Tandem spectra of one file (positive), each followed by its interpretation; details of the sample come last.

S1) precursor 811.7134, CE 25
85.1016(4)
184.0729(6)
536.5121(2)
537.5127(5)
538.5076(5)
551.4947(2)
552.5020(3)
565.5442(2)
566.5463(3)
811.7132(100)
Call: Low-mass fragments fit 85.1016 C6H13+. Retention time: 17.7 min.

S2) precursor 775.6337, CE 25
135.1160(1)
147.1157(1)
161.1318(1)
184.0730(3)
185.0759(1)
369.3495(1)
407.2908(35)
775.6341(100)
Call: The ion is C53H84NaO2+. Another ion of the same compound would help confirm this. Retention time: 17.7 min.

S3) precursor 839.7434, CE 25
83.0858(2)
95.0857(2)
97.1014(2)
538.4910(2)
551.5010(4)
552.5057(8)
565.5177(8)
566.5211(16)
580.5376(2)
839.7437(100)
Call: The ion is C53H100NaO5+. Another ion of the same compound would help confirm this. Retention time: 17.7 min.

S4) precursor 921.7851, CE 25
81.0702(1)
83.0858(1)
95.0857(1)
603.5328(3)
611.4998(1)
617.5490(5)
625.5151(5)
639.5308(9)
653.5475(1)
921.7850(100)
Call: Tentative composition C58H106NaO6+. Retention time: 17.7 min.
Peak formulas, by exact mass: 921.7850 C58H106NaO6+ precursor | 653.5475 C41H74NaO4+ | 639.5308 C40H72NaO4+ | 625.5151 C39H70NaO4+ | 611.4998 C38H68NaO4+ | 603.5328 C37H72NaO4+ | 95.0857 C7H11+ | 83.0858 C6H11+ | 81.0702 C6H9+

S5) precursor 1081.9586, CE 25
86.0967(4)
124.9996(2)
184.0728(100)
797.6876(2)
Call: Tentative composition C65H130N2O7P+. Confidence 0.71. Retention time: 17.7 min.
Peak formulas, by exact mass: 184.0728 C5H15NO4P+

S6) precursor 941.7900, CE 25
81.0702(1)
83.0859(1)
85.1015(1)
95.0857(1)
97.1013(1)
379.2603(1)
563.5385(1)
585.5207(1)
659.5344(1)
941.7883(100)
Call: Tentative composition C61H106NaO5+. Another ion of the same compound would help confirm this. Confidence 0.71. Retention time: 17.7 min.
Peak formulas, by exact mass: 941.7883 C61H106NaO5+ precursor | 585.5207 C37H70NaO3+ | 379.2603 C24H36NaO2+ | 97.1013 C7H13+ | 95.0857 C7H11+ | 85.1015 C6H13+ | 83.0859 C6H11+ | 81.0702 C6H9+

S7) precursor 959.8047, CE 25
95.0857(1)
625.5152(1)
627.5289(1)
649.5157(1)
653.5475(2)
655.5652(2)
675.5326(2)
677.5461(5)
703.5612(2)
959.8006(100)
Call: Tentative composition C61H108NaO6+. Retention time: 17.7 min.
Peak formulas, by exact mass: 959.8006 C61H108NaO6+ precursor | 677.5461 C43H74NaO4+ | 675.5326 C43H72NaO4+ | 653.5475 C41H74NaO4+ | 649.5157 C41H70NaO4+ | 625.5152 C39H70NaO4+ | 95.0857 C7H11+

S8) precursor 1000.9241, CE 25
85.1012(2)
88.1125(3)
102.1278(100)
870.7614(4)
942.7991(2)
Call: Tentative composition C64H122NO6+. Likely class: Glycerolipids. Confidence 0.83. Retention time: 17.7 min.

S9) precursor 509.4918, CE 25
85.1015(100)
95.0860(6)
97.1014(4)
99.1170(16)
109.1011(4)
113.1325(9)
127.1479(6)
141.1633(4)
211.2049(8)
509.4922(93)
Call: Tentative composition C33H65O3+. Retention time: 17.7 min.
Peak formulas, by exact mass: 509.4922 C33H65O3+ precursor | 211.2049 C14H27O+ | 127.1479 C9H19+ | 113.1325 C8H17+ | 109.1011 C8H13+ | 99.1170 C7H15+ | 95.0860 C7H11+ | 85.1015 C6H13+

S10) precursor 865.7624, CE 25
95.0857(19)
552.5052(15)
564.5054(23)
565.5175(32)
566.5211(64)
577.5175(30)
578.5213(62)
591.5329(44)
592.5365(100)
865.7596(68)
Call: Tentative composition C55H102NaO5+. Another ion of the same compound would help confirm this. The spectrum may be mixed. Retention time: 17.7 min.

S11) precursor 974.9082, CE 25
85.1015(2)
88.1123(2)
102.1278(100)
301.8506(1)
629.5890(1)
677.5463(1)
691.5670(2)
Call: Tentative composition C62H120NO6+. Likely class: Glycerolipids. This scan alone may not settle the call. Confidence 0.84. Retention time: 17.7 min.

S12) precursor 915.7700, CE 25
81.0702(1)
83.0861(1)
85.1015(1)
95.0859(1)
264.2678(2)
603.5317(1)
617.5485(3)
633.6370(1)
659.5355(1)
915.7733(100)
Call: Low-mass fragments fit 95.0859 C7H11+, 85.1015 C6H13+, 83.0861 C6H11+, 81.0702 C6H9+. Retention time: 17.7 min.

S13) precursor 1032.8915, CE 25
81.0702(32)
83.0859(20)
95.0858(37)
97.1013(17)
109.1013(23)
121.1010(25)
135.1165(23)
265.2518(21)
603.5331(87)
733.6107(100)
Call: The ion is C67H118NO6+. Confidence 0.99. Retention time: 17.7 min.
Peak formulas, by exact mass: 603.5331 C39H71O4+ | 265.2518 C18H33O+ | 135.1165 C10H15+ | 121.1010 C9H13+ | 109.1013 C8H13+ | 97.1013 C7H13+ | 95.0858 C7H11+ | 83.0859 C6H11+ | 81.0702 C6H9+

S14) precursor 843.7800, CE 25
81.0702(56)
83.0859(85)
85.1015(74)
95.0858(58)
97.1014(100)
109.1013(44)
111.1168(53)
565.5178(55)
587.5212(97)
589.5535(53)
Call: Low-mass fragments fit 111.1168 C8H15+, 109.1013 C8H13+, 97.1014 C7H13+, 95.0858 C7H11+, 85.1015 C6H13+, 83.0859 C6H11+, 81.0702 C6H9+. Retention time: 17.7 min.

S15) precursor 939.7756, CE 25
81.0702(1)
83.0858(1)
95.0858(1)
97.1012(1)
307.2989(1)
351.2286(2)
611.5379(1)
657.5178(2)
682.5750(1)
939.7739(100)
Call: Tentative composition C61H104NaO5+. Retention time: 17.7 min.
Peak formulas, by exact mass: 939.7739 C61H104NaO5+ precursor | 611.5379 C39H72NaO3+ | 351.2286 C22H32NaO2+ | 307.2989 C21H39O+ | 97.1012 C7H13+ | 95.0858 C7H11+ | 83.0858 C6H11+ | 81.0702 C6H9+

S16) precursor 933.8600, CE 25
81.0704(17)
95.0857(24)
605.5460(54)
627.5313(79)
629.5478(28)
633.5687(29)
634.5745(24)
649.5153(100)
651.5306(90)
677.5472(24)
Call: Tentative composition C58H113N2O6+. Another ion of the same compound would help confirm this. Confidence 0.74. Retention time: 17.8 min.
Peak formulas, by exact mass: 651.5306 C38H71N2O6+ | 633.5687 C40H75NO4+• | 629.5478 C36H73N2O6+ | 627.5313 C36H71N2O6+ | 605.5460 C34H73N2O6+ | 95.0857 C7H11+ | 81.0704 C6H9+

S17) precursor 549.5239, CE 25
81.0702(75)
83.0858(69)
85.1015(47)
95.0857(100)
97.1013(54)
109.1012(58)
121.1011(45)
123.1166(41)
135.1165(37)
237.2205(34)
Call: Ranked ion formulas (unconfirmed): C36H69O3+, score 0.63. Under C36H69O3+: fragment formulas: 237.2205 C16H29O+, 135.1165 C10H15+, 123.1166 C9H15+, 121.1011 C9H13+, 109.1012 C8H13+, 97.1013 C7H13+, 95.0857 C7H11+, 85.1015 C6H13+, 83.0858 C6H11+, 81.0702 C6H9+. The spectrum may be mixed. Retention time: 17.8 min.

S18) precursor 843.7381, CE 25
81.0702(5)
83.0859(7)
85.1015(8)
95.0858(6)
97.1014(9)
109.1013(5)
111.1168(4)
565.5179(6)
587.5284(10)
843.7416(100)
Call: The ion is C52H100NaO6+. Likely class: Glycerolipids. Another ion of the same compound would help confirm this. Confidence 0.98. The spectrum may be mixed. Retention time: 17.8 min.
Peak formulas, by exact mass: 843.7416 C52H100NaO6+ precursor | 111.1168 C8H15+ | 109.1013 C8H13+ | 97.1014 C7H13+ | 95.0858 C7H11+ | 85.1015 C6H13+ | 83.0859 C6H11+ | 81.0702 C6H9+

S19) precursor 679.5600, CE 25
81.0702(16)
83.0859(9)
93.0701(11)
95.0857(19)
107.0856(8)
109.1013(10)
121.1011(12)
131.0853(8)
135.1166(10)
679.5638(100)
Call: Low-mass fragments fit 135.1166 C10H15+, 131.0853 C10H11+, 121.1011 C9H13+, 109.1013 C8H13+, 107.0856 C8H11+, 95.0857 C7H11+, 93.0701 C7H9+, 83.0859 C6H11+, 81.0702 C6H9+. Retention time: 17.8 min.

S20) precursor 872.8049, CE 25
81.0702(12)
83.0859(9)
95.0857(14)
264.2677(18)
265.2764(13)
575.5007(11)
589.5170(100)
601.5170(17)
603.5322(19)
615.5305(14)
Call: Tentative composition C56H106NO5+. Retention time: 17.8 min.

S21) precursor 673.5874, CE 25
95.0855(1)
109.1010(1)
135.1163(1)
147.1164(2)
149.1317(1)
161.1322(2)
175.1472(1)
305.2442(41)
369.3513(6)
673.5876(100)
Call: The ion is C45H78NaO2+. Retention time: 17.8 min.

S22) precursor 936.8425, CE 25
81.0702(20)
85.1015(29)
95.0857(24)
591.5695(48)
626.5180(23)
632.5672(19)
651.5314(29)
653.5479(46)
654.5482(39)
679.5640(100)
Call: Low-mass fragments fit 95.0857 C7H11+, 85.1015 C6H13+, 81.0702 C6H9+. Retention time: 17.8 min.

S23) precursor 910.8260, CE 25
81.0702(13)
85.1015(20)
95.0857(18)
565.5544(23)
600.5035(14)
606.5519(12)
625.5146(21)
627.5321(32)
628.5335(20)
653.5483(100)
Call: Low-mass fragments fit 95.0857 C7H11+, 85.1015 C6H13+, 81.0702 C6H9+. Retention time: 17.8 min.

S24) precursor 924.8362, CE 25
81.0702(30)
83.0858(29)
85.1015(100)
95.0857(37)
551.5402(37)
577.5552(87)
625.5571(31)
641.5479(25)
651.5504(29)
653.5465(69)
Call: Low-mass fragments fit 95.0857 C7H11+, 85.1015 C6H13+, 83.0858 C6H11+, 81.0702 C6H9+. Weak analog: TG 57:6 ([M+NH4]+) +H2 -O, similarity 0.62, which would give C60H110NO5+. Retention time: 17.8 min.

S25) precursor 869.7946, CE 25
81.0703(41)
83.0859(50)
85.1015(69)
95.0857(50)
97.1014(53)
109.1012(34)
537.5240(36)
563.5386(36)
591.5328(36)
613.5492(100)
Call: Low-mass fragments fit 109.1012 C8H13+, 97.1014 C7H13+, 95.0857 C7H11+, 85.1015 C6H13+, 83.0859 C6H11+, 81.0703 C6H9+. The spectrum may be mixed. Retention time: 17.8 min.

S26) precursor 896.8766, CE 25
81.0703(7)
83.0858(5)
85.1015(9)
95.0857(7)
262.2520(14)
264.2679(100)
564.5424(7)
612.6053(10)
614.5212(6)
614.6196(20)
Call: Low-mass fragments fit 95.0857 C7H11+, 85.1015 C6H13+, 83.0858 C6H11+, 81.0703 C6H9+. The spectrum may be mixed. Retention time: 17.8 min.

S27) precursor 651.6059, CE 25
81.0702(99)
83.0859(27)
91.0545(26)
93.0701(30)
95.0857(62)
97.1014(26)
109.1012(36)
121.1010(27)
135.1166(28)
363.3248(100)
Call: A weak lead: CE 18:1, C45H78O2, [M+H]+. Confidence 0.56. Retention time: 17.8 min.
Peak formulas, by exact mass: 363.3248 C24H43O2+ | 135.1166 C10H15+ | 121.1010 C9H13+ | 109.1012 C8H13+ | 97.1014 C7H13+ | 95.0857 C7H11+ | 93.0701 C7H9+ | 91.0545 C7H7+ | 83.0859 C6H11+ | 81.0702 C6H9+

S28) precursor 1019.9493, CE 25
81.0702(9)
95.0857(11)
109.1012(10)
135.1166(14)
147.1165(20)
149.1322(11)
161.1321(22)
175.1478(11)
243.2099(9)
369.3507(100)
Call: Low-mass fragments fit 161.1321 C12H17+, 149.1322 C11H17+, 147.1165 C11H15+, 135.1166 C10H15+, 109.1012 C8H13+, 95.0857 C7H11+, 81.0702 C6H9+. Retention time: 17.8 min.

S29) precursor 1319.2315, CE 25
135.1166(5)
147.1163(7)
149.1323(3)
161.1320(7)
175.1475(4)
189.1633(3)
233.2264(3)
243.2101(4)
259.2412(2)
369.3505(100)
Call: Tentative composition C90H160NO4+. Another ion of the same compound would help confirm this. Retention time: 17.8 min.

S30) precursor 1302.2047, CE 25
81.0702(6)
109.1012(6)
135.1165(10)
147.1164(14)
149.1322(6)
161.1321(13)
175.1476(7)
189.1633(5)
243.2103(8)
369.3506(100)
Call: Tentative composition C90H157O4+. Confidence 0.69. Retention time: 17.8 min.
Peak formulas, by exact mass: 369.3506 C27H45+ | 243.2103 C18H27+ | 189.1633 C14H21+ | 175.1476 C13H19+ | 161.1321 C12H17+ | 149.1322 C11H17+ | 147.1164 C11H15+ | 135.1165 C10H15+ | 109.1012 C8H13+ | 81.0702 C6H9+

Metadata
Sample origin: Homo sapiens
Acquired on: ABI Sciex 6600 TripleTOF
Material: Cultured cells
Genotype: wild type
Strain: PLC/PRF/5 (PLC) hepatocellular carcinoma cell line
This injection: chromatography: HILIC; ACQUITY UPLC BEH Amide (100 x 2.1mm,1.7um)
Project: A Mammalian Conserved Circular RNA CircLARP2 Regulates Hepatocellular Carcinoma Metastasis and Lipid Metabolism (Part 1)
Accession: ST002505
